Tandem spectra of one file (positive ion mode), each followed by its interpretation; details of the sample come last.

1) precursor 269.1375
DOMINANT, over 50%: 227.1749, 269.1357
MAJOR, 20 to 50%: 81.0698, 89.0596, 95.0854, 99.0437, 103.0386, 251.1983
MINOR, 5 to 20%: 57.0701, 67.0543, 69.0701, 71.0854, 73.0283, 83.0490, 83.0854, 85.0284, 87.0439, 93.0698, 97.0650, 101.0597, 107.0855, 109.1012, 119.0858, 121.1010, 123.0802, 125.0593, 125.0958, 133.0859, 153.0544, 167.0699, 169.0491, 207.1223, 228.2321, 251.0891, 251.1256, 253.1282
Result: Precursor loses C6H10O4 to 123.0802, C6H10O5 to 107.0855. Low-mass fragments fit 153.0544 C8H9O3+, 133.0859 C6H13O3+, 125.0958 C8H13O+, 125.0593 C7H9O2+, 123.0802 C8H11O+, 121.1010 C9H13+, 119.0858 C9H11+, 109.1012 C8H13+, 107.0855 C8H11+, 103.0386 C4H7O3+, 101.0597 C5H9O2+, 99.0437 C5H7O2+, 97.0650 C6H9O+, 95.0854 C7H11+, 93.0698 C7H9+, 89.0596 C4H9O2+, 87.0439 C4H7O2+, 85.0284 C4H5O2+, 83.0854 C6H11+, 83.0490 C5H7O+, 81.0698 C6H9+, 73.0283 C3H5O2+, 71.0854 C5H11+, 69.0701 C5H9+, 67.0543 C5H7+, 57.0701 C4H9+. Possible markers: 133.0859 (polyethylene glycol unit), 89.0596 (polyethylene glycol unit). Retention 0.7 min.

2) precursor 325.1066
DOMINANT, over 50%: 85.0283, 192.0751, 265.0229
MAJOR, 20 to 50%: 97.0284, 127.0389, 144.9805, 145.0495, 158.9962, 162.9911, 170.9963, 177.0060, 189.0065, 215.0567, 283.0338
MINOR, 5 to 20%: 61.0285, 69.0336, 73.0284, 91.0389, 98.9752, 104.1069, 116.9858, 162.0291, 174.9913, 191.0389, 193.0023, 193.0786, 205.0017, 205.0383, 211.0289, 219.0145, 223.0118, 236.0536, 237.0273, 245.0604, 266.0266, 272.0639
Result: Low-mass fragments fit 162.0291 C7H4N3O2+, 145.0495 C6H9O4+, 127.0389 C6H7O3+, 104.1069 C5H14NO+, 97.0284 C5H5O2+, 91.0389 C3H7O3+, 85.0283 C4H5O2+, 73.0284 C3H5O2+, 69.0336 C4H5O+, 61.0285 C2H5O2+. Retention 0.3 min.

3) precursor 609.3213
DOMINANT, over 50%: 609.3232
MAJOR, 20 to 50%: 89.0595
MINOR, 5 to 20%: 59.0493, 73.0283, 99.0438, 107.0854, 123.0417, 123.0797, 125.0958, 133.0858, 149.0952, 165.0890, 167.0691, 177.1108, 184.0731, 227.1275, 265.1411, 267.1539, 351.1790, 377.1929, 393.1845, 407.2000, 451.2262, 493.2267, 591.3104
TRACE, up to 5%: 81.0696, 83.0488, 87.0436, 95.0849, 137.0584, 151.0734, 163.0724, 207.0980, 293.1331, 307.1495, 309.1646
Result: Precursor loses H2O to 591.3104. Low-mass fragments fit 133.0858 C6H13O3+, 125.0958 C8H13O+, 107.0854 C8H11+, 99.0438 C5H7O2+, 95.0849 C7H11+, 89.0595 C4H9O2+, 87.0436 C4H7O2+, 83.0488 C5H7O+, 81.0696 C6H9+, 73.0283 C3H5O2+, 59.0493 C3H7O+. Possible markers: 133.0858 (polyethylene glycol unit), 89.0595 (polyethylene glycol unit). Retention 4.9 min.

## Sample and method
Source given for the study: built environment
MS platform: Q Exactive
Setting: office building
Extract: 50% ethanol
Material: linoleum surface swab
Surface location: floor_addIfOfficeOrLab
Method: C18 positive ESI Q Exactive Plus
Project: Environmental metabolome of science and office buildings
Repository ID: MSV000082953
